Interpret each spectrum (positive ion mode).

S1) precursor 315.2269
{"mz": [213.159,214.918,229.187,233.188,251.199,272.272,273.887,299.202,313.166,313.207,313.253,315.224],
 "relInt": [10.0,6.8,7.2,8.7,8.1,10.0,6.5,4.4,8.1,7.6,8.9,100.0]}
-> Tentative composition C14H32N2NaO4+. This ion alone may not settle the call. Elutes at 7.3 min.

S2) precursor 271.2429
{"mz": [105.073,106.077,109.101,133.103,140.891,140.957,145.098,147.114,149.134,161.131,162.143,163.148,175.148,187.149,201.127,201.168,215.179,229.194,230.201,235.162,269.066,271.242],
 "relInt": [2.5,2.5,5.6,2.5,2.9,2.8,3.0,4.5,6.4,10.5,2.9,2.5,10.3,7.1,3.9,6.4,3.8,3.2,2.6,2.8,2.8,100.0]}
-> Composition C20H31+; not identified further. Elutes at 4.0 min.

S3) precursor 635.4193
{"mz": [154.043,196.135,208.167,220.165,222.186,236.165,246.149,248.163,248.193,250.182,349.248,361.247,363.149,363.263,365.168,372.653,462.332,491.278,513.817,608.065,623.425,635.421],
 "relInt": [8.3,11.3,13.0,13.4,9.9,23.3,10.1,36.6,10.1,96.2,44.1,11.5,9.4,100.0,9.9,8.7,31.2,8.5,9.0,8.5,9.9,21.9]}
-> Tentative composition C37H55N4O5+. This ion alone may not settle the call. Elutes at 4.7 min.
Peak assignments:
- 196.135 = C11H18NO2+
- 220.165 = C9H22N3O3+
- 222.186 = C14H24NO+
- 236.165 = C14H22NO2+
- 246.149 = C15H20NO2+
- 250.182 = C15H24NO2+
- 363.149 = C20H19N4O3+
- 491.278 = C31H39O5+ (loss of C6H16N4)
- 635.421 = C37H55N4O5+ precursor

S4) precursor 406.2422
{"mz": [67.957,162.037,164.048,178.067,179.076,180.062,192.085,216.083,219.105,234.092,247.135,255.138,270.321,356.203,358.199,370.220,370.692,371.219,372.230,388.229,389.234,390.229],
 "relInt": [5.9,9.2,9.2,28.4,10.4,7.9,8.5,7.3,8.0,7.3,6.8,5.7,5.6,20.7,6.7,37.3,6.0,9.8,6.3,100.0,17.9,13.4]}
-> C23H36NO3S+; most likely C23H35NO3S as [M+H]+. No structure assigned. Elutes at 4.0 min.
Peak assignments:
- 162.037 = C9H8NS+
- 192.085 = C11H14NS+
- 216.083 = C13H14NS+ (loss of C10H22O3)
- 219.105 = C10H19O3S+ (loss of C13H17N)
- 234.092 = C13H16NOS+ (loss of C10H20O2)
- 255.138 = C17H19O2+ (loss of C6H17NOS)
- 356.203 = C22H30NOS+ (loss of CH6O2)
- 370.220 = C23H32NOS+ (loss of 2 H2O)
- 388.229 = C23H34NO2S+ (loss of H2O)

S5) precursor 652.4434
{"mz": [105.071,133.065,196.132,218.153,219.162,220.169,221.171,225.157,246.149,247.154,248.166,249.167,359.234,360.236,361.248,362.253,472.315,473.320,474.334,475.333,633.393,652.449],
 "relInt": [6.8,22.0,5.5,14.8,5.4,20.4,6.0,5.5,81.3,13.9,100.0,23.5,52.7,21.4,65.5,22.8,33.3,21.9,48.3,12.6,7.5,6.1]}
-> C37H58N5O5+; most likely C37H57N5O5 as [M+H]+. No structure assigned. Class: Carboxylic acids and derivatives. Elutes at 4.6 min.
Candidates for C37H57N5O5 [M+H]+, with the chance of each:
- 38% Dragonamide E, C#CCCCC=C(C)C(=O)N(C)C(C(=O)N(C)C(C(=O)N(C)C(C(=O)N(C)C(Cc1ccccc1)C(N)=O)C(C)C)C(C)C)C(C)C
- 62% other
Peak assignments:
- 105.071 = C8H9+
- 133.065 = C9H9O+
- 196.132 = C11H18NO2+
- 218.153 = C14H20NO+
- 220.169 = C14H22NO+
- 225.157 = C7H21N4O4+
- 246.149 = C15H20NO2+
- 248.166 = C15H22NO2+
- 652.449 = C37H58N5O5+ precursor

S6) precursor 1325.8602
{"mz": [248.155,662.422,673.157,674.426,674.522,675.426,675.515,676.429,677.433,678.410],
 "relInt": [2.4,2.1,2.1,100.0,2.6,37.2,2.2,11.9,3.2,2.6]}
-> Tentative composition C74H114N10NaO10+. This ion alone may not settle the call. Some main peaks are unassigned, so the spectrum may be mixed. Elutes at 4.7 min.

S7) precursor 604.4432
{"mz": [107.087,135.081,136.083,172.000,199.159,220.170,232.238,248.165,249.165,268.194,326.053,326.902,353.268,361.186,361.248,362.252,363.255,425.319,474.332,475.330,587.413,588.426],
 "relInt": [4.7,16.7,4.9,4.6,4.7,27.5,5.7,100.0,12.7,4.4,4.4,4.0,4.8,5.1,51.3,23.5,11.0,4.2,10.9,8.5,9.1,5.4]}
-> Tentative composition C33H58N5O5+. Elutes at 4.4 min.
Peak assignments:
- 135.081 = C9H11O+
- 172.000 = C4H2N3O5+
- 220.170 = C14H22NO+
- 232.238 = C12H30N3O+
- 248.165 = C15H22NO2+
- 361.186 = C18H25N4O4+
- 587.413 = C33H55N4O5+ (loss of NH3)

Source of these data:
Species: Cyanobacteria
MS platform: maXis
Study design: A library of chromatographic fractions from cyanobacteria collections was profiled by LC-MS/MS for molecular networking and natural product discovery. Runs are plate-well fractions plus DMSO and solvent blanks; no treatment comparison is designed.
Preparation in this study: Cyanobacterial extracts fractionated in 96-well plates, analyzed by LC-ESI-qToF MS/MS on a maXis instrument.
Method: LC-ESI-qToF MS/MS, maXis
Data set: Cyanobacteria
Accession: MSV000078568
